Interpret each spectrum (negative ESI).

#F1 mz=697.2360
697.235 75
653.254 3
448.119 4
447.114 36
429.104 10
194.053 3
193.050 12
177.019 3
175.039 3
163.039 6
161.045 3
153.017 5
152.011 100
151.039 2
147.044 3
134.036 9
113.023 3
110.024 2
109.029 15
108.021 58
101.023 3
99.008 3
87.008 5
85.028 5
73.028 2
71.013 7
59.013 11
Low-mass fragments fit 108.021 C4H2N3O-. Candidate ion formulas, none certain: C33H37N4O13- (score 0.19, explains 94%). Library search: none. Energy setting: 27.5.

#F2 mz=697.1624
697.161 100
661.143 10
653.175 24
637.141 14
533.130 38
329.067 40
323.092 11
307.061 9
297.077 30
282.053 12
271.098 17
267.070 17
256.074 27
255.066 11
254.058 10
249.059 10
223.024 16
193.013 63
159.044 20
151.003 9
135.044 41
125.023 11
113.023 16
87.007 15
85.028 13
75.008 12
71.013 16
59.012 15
Mass differences fit 2 H2O to 661.143, C2H4O2 to 637.141. No confident formula. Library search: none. Energy setting: 27.5.

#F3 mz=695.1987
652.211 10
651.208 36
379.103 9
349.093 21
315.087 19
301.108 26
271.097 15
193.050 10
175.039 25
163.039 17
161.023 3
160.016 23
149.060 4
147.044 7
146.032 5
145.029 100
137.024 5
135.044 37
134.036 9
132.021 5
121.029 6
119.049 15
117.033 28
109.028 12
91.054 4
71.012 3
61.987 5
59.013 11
Best ion formula, uncertain: C35H35O15-. Estimated probability 0.61. Energy setting: 27.5.
Assigned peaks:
  121.029 C7H5O2-
  135.044 C8H7O2-
  137.024 C7H5O3-
  145.029 C9H5O2-
  147.044 C9H7O2-
  149.060 C9H9O2-
  163.039 C9H7O3-
  175.039 C10H7O3-
  193.050 C10H9O4-
  271.097 C16H15O4-
  301.108 C17H17O5-
  315.087 C17H15O6-
  349.093 C17H17O8-
  379.103 C18H19O9-
  651.208 C34H35O13- (loss of CO2)
